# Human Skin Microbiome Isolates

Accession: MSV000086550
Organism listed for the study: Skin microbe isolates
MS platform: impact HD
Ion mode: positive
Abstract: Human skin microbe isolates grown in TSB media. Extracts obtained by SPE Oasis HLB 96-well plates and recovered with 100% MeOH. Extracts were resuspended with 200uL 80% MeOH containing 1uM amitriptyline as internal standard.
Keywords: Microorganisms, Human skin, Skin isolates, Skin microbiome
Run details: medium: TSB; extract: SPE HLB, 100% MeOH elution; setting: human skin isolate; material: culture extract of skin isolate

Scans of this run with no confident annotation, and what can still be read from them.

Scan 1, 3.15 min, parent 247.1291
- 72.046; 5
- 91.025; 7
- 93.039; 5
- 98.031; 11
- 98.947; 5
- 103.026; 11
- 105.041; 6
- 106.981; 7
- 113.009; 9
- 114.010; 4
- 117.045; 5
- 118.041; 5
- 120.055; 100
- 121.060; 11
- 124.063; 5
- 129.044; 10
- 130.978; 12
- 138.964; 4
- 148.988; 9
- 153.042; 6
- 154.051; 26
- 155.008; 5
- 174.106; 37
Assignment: No annotation.

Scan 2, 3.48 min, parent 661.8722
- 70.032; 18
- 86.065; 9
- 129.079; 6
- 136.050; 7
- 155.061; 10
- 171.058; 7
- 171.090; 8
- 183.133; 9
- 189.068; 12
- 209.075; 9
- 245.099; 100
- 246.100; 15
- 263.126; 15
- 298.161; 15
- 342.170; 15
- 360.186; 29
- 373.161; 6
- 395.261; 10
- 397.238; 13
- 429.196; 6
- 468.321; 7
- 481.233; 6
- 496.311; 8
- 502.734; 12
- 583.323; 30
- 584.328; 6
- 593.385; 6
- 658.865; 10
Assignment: Unknown.

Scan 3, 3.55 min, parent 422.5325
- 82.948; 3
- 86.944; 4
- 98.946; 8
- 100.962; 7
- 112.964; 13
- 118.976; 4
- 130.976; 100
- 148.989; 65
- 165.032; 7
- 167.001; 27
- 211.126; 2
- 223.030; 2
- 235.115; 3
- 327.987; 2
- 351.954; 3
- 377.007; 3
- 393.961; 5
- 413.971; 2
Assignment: Likely inorganic or metal-containing ion. Confidence 0.80.

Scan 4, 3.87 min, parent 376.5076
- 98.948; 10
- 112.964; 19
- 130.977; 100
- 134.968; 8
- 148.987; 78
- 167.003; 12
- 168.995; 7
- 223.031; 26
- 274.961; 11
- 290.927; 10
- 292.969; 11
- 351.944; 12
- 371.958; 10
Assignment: Likely inorganic or metal-containing ion. Confidence 0.80.

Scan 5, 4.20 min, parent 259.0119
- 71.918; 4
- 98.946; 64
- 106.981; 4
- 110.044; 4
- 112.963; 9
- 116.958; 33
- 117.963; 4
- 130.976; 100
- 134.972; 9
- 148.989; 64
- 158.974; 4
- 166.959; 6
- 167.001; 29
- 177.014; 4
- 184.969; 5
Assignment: Likely inorganic or metal-containing ion. Confidence 0.80.

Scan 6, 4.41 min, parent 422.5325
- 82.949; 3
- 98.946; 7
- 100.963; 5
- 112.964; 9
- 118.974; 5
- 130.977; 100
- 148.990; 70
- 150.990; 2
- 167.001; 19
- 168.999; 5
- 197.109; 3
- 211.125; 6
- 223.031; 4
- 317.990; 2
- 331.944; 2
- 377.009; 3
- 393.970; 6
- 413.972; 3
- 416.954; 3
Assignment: Likely inorganic or metal-containing ion. Confidence 0.80.

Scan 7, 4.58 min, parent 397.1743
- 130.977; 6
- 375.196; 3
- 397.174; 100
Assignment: Best ion formula, uncertain: C20H26N2NaO5+. This scan alone may not settle the call.

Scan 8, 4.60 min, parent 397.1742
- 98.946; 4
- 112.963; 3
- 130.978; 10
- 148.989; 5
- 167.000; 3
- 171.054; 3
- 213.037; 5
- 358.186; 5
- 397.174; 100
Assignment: Best ion formula, uncertain: C20H26N2NaO5+. This scan alone may not settle the call.

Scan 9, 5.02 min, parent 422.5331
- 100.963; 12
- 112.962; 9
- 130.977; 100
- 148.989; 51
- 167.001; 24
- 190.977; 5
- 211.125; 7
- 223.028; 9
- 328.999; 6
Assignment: Likely inorganic or metal-containing ion. Confidence 0.80.

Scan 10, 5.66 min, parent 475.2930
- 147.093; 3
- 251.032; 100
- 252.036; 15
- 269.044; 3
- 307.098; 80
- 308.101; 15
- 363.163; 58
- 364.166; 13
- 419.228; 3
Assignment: Best ion formula, uncertain: C26H35N8O+. This ion alone may not settle the call. Much of the strong signal is not assigned to this ion.

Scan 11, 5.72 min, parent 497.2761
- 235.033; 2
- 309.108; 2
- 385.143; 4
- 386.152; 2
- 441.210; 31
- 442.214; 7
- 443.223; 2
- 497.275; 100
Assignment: Best ion formula, uncertain: C26H34N8NaO+. This scan alone may not settle the call.

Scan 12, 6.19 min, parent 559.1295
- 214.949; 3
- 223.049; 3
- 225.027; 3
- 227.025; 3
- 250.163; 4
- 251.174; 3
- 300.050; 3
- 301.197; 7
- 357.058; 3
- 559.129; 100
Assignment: Best ion formula, uncertain: C26H25ClN6NaO3S+. This scan alone may not settle the call.

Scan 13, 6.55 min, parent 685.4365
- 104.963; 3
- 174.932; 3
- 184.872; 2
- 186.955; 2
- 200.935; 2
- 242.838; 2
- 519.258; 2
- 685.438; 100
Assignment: Best ion formula, uncertain: C42H63NaO4P+. This scan alone may not settle the call.

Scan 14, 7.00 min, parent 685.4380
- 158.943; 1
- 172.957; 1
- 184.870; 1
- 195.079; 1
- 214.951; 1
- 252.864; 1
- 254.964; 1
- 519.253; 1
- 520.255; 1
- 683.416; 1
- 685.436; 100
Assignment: The ion is C42H63NaO4P+. This ion alone may not settle the call.

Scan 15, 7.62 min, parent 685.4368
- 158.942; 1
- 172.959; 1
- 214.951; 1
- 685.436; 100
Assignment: The ion is C42H63NaO4P+. This ion alone may not settle the call.
